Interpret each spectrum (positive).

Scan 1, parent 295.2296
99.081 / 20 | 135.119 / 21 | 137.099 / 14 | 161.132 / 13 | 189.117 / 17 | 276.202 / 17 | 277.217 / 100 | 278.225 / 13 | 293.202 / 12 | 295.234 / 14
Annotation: Ion formula probably C18H31O3+. (p = 0.86). Observed at 244 s.
Peak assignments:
m/z 277.217 C18H29O2+
m/z 161.132 C12H17+
m/z 135.119 C10H15+
m/z 99.081 C6H11O+

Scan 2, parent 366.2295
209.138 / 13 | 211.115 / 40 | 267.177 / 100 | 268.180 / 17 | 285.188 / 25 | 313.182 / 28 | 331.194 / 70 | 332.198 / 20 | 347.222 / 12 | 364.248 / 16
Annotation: Ion formula probably C20H32NO5+. (p = 0.82). Observed at 245 s.
Peak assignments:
m/z 331.194 C20H27O4+
m/z 313.182 C20H25O3+
m/z 285.188 C19H25O2+
m/z 267.177 C19H23O+
m/z 209.138 C9H21O5+

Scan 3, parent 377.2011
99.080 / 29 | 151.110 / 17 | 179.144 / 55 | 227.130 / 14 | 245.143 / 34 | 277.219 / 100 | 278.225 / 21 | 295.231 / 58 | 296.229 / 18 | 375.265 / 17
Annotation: Candidate ion formulas, none certain: C21H30ClN2O2+ (score 0.22, explains 81%). Observed at 245 s.

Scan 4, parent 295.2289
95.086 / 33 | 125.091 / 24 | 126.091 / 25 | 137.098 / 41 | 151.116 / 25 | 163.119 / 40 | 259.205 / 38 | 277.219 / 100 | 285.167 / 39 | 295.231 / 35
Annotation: Ion formula probably C18H31O3+. Much of the strong signal is not assigned to this ion. Observed at 245 s.

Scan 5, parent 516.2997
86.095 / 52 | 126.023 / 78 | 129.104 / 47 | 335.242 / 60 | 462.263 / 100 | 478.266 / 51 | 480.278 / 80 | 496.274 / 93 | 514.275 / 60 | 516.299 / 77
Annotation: Ion formula probably C26H46NO7S+. (p = 0.60). Observed at 247 s.
Peak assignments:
m/z 516.299 precursor
m/z 480.278 C26H42NO5S+
m/z 126.023 C2H8NO3S+
m/z 86.095 C5H12N+
Candidates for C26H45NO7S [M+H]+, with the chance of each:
CC(CCC(=O)NCCS(=O)(=O)O)C1CCC2C3(O)CCC4CC(O)CCC4(C)C3CC(O)C12C (0.06)
taurohyocholic acid, CC(CCC(=O)NCCS(=O)(=O)O)C1CCC2C3C(O)C(O)C4CC(O)CCC4(C)C3CCC12C (0.04)
CC(CCC(=O)NCCS(=O)(=O)O)C1CCC2C3CC(O)C4CC(O)CCC4(C)C3CC(O)C12C (0.04)
other (0.86)

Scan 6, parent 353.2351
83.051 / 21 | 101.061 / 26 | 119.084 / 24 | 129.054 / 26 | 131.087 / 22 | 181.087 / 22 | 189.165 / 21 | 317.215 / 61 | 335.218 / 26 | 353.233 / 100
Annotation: Ion formula probably C20H33O5+. (p = 0.73). Observed at 248 s.
Peak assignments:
m/z 353.233 precursor
m/z 317.215 C20H29O3+
m/z 189.165 C14H21+
m/z 181.087 C10H13O3+
m/z 131.087 C10H11+
m/z 129.054 C6H9O3+
m/z 101.061 C5H9O2+
m/z 83.051 C5H7O+
Candidates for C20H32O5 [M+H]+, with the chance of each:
15-keto Prostaglandin E1, CCCCCC(=O)C=CC1C(O)CC(=O)C1CCCCCCC(=O)O (0.10)
Prostaglandin H2, CCCCCC(O)C=CC1C2CC(OO2)C1CC=CCCCC(=O)O (0.04)
other (0.86)

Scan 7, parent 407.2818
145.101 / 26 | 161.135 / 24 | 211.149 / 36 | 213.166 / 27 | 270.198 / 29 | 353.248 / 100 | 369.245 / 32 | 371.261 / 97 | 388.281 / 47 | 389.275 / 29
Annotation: Losses from the precursor: H2O to 389.275, 2 H2O to 371.261, 3 H2O to 353.248. Observed at 249 s.

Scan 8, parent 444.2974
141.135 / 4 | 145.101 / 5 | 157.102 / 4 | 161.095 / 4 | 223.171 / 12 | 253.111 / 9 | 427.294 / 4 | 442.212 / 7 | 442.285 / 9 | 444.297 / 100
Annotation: Candidate ion formulas, none certain: C23H42NO7+ (score 0.23, explains 65%). Observed at 250 s.

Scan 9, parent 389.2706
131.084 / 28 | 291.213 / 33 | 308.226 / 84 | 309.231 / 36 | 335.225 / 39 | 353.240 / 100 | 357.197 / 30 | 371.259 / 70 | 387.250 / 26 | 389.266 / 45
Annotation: Composition C24H37O4+; not identified further. This scan alone may not settle the call. Observed at 250 s.

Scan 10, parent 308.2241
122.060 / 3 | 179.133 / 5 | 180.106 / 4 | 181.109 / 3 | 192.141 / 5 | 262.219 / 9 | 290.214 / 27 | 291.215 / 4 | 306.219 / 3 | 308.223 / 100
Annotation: Ion formula probably C18H30NO3+. (p = 0.57). Observed at 252 s.
Peak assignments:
m/z 308.223 precursor
m/z 290.214 C18H28NO2+
m/z 262.219 C17H28NO+
m/z 192.141 C12H18NO+
m/z 122.060 C7H8NO+
Candidates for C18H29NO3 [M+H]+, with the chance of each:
O=C(O)CC1(CN2CC3(CCCCC3)CC2=O)CCCCC1 (0.38)
other (0.62)

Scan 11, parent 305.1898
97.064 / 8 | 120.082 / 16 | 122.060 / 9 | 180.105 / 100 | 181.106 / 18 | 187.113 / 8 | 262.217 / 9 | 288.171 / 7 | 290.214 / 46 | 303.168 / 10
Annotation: Ion formula probably C17H25N2O3+. This scan alone may not settle the call. (p = 0.64). Observed at 252 s.
Peak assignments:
m/z 187.113 C13H15O+
m/z 180.105 C10H14NO2+
m/z 122.060 C7H8NO+
m/z 120.082 C8H10N+
m/z 97.064 C6H9O+

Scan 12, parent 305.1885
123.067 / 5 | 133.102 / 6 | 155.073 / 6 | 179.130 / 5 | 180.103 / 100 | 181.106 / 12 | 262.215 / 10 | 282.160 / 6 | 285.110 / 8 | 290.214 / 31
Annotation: Ion formula probably C17H25N2O3+. This scan alone may not settle the call. (p = 0.70). Observed at 253 s.
Peak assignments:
m/z 180.103 C10H14NO2+
m/z 133.102 C10H13+

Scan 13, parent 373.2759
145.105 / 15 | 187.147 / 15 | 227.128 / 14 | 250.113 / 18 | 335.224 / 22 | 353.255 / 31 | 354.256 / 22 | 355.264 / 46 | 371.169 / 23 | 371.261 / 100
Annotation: Ion formula probably C24H37O3+. Observed at 253 s.

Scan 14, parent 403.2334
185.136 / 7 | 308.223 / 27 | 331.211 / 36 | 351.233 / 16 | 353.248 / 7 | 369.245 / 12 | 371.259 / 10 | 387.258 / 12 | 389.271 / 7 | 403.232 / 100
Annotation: Ion formula probably C18H36NaO8+. Another ion of the same compound would help confirm this. Observed at 253 s.

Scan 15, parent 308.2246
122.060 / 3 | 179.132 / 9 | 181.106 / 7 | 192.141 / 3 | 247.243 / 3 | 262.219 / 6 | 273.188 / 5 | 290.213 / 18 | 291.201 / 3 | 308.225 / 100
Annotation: C18H30NO3+; most likely C18H29NO3 as [M+H]+. No structure assigned. (p = 0.78). Observed at 254 s.
Peak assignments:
m/z 308.225 precursor
m/z 290.213 C18H28NO2+
m/z 273.188 C18H25O2+
m/z 262.219 C17H28NO+
m/z 192.141 C12H18NO+
m/z 122.060 C7H8NO+
Candidates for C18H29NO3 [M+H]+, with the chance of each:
O=C(O)CC1(CN2CC3(CCCCC3)CC2=O)CCCCC1 (0.21)
other (0.79)

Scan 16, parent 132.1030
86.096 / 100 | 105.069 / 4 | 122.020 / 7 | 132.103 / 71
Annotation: C6H14NO2+; most likely C6H13NO2 as [M+H]+. No structure assigned. Likely class: Carboxylic acids and derivatives. (p = 0.89). Observed at 254 s.
Peak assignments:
m/z 132.103 precursor
m/z 86.096 C5H12N+
Candidates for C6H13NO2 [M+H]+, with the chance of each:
Isoleucine, CCC(C)C(N)C(=O)O (0.30)
Leucine, CC(C)CC(N)C(=O)O (0.06)
other (0.64)

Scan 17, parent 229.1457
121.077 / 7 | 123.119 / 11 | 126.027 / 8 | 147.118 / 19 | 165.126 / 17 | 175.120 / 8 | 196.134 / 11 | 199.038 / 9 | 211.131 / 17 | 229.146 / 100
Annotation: Composition C12H21O4+; not identified further. This scan alone may not settle the call. Observed at 255 s.

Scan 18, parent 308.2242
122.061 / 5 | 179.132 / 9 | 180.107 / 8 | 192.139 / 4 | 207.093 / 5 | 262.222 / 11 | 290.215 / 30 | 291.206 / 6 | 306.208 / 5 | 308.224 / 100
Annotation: Ion formula probably C18H30NO3+. Observed at 255 s.

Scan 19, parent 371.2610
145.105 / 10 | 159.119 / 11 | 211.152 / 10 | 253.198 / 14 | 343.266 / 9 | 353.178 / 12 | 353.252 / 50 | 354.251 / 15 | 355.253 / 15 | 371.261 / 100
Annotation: Ion formula probably C24H35O3+. May be an in-source fragment. (p = 0.88). Observed at 256 s.
Peak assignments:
m/z 371.261 precursor
m/z 353.252 C24H33O2+
m/z 343.266 C23H35O2+
m/z 253.198 C19H25+
m/z 159.119 C12H15+

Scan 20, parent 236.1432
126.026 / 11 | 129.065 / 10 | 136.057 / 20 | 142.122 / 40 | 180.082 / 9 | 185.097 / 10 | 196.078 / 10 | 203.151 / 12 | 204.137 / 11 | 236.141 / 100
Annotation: Losses from the precursor: C4H8 to 180.082. Observed at 257 s.

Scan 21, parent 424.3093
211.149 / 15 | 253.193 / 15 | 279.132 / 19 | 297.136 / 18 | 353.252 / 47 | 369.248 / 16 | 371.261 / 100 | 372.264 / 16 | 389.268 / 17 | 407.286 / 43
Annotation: Ion formula probably C24H42NO5+. Likely class: Steroids and steroid derivatives. (p = 0.68). Observed at 257 s.
Peak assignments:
m/z 407.286 C24H39O5+
m/z 389.268 C24H37O4+
m/z 371.261 C24H35O3+
m/z 353.252 C24H33O2+
m/z 211.149 C16H19+
Candidates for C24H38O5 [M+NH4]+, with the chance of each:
3-alpha-7-beta-12-keto, CC(CCC(=O)O)C1CCC2C3C(O)CC4CC(O)CCC4(C)C3CC(=O)C12C (0.26)
7-Ketodeoxycholic acid, CC(CCC(=O)O)C1CCC2C3C(=O)CC4CC(O)CCC4(C)C3CC(O)C12C (0.04)
other (0.70)

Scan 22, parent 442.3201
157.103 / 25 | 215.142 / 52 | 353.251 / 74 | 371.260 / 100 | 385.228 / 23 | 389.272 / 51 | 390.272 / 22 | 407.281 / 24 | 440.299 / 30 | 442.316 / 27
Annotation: C24H44NO6+; most likely C24H40O6 as [M+NH4]+. No structure assigned. Likely class: Steroids and steroid derivatives. This scan alone may not settle the call. (p = 0.75). Observed at 257 s.
Peak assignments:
m/z 442.316 precursor
m/z 407.281 C24H39O5+
m/z 389.272 C24H37O4+
m/z 371.260 C24H35O3+
m/z 353.251 C24H33O2+
m/z 157.103 C12H13+
Candidates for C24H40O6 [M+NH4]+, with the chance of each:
CC(CCC(=O)O)C1CCC2C3C(O)CC4CCC(O)C(O)C4(C)C3CC(O)C12C (0.13)
CC(CCC(=O)O)C1CCC2C3C(O)C(O)C4CC(O)CCC4(C)C3CC(O)C12C (0.08)
CC(CCC(=O)O)C1CCC2C3C(O)CC4C(O)CC(O)CC4(C)C3CC(O)C12C (0.08)
CC(CCC(=O)O)C1CCC2C3C(O)CC4(O)CC(O)CCC4(C)C3CC(O)C12C (0.04)
CC(CCC(=O)O)C1CCC2C3C(O)C(O)C4CCC(O)CC4(C)C3CC(O)C12C (0.04)
other (0.63)

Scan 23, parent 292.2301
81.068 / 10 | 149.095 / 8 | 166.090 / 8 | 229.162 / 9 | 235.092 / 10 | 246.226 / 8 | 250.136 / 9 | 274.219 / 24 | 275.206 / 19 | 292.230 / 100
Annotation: Ion formula probably C18H30NO2+. This scan alone may not settle the call. Observed at 258 s.

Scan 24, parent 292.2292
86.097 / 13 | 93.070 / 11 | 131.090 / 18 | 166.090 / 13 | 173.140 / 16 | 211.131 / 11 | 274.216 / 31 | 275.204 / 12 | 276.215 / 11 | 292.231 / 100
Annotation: Ion formula probably C18H30NO2+. Observed at 259 s.

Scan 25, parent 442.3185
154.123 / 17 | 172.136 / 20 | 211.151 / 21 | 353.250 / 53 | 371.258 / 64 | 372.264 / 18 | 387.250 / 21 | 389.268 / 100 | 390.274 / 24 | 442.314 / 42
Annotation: Ion formula probably C24H44NO6+. Likely class: Steroids and steroid derivatives. (p = 0.59). Observed at 259 s.
Peak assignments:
m/z 442.314 precursor
m/z 389.268 C24H37O4+
m/z 371.258 C24H35O3+
m/z 353.250 C24H33O2+
m/z 211.151 C16H19+
m/z 172.136 C9H18NO2+
m/z 154.123 C9H16NO+

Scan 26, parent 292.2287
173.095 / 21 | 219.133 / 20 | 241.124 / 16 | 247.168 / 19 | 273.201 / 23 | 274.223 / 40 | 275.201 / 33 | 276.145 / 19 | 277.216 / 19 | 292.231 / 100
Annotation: Ion formula probably C18H30NO2+. Observed at 260 s.

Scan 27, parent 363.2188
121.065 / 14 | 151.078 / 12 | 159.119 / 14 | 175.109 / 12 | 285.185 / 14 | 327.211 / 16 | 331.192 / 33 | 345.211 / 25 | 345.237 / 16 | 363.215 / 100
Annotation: Ion formula probably C21H31O5+. Observed at 261 s.

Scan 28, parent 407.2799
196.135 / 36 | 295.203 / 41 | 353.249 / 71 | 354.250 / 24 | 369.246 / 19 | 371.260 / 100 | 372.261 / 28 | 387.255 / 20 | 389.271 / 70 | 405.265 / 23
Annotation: [M+H]+ of C24H38O5; a weak lead is 3-Dehydrocholic acid, CC(CCC(=O)O)C1CCC2C3C(O)CC4CC(=O)CCC4(C)C3CC(O)C12C or something close to it. Likely class: Steroids and steroid derivatives. (p = 0.52). Observed at 262 s.
Peak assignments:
m/z 389.271 C24H37O4+
m/z 371.260 C24H35O3+
m/z 353.249 C24H33O2+
Candidates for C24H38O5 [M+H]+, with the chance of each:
3-Dehydrocholic acid, CC(CCC(=O)O)C1CCC2C3C(O)CC4CC(=O)CCC4(C)C3CC(O)C12C (0.24)
other (0.76)

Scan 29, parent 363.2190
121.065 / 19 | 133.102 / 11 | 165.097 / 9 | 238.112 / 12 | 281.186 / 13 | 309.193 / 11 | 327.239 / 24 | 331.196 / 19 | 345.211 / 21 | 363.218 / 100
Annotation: C21H31O5+; most likely C21H30O5 as [M+H]+. No structure assigned. Observed at 262 s.

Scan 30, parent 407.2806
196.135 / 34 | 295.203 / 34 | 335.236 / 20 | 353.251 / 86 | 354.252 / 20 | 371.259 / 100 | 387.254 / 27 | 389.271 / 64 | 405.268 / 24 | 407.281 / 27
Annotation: [M+H]+ of C24H38O5; a weak lead is 7-Ketodeoxycholic acid, CC(CCC(=O)O)C1CCC2C3C(=O)CC4CC(O)CCC4(C)C3CC(O)C12C or something close to it. Likely class: Steroids and steroid derivatives. (p = 0.50). Observed at 263 s.
Peak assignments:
m/z 407.281 precursor
m/z 389.271 C24H37O4+
m/z 371.259 C24H35O3+
m/z 353.251 C24H33O2+
m/z 335.236 C24H31O+

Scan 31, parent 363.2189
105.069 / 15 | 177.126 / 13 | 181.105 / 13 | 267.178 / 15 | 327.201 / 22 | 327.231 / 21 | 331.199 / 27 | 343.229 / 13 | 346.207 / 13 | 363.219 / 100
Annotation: Ion formula probably C21H31O5+. This scan alone may not settle the call. Observed at 263 s.

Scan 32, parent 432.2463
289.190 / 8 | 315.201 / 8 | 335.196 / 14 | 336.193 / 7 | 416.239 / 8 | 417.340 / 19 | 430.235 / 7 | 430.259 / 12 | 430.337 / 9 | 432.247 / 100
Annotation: C21H35N3NaO5+; most likely C21H35N3O5 as [M+Na]+. No structure assigned. Another ion of the same compound would help confirm this. (p = 0.83). Observed at 263 s.
Peak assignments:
m/z 432.247 precursor
m/z 315.201 C20H27O3+

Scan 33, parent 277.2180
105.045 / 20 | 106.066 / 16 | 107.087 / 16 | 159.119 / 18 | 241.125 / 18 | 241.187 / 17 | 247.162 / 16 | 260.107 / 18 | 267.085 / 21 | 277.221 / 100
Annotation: Ion formula probably C18H29O2+. Much of the strong signal is not assigned to this ion. Observed at 263 s.

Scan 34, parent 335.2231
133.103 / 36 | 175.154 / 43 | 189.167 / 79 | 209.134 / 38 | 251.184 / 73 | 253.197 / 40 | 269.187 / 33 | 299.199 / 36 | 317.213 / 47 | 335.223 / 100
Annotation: C20H31O4+; most likely C20H30O4 as [M+H]+. No structure assigned. Observed at 264 s.

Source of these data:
Organism or sample type: Mus musculus
MS platform: maXis
Preparation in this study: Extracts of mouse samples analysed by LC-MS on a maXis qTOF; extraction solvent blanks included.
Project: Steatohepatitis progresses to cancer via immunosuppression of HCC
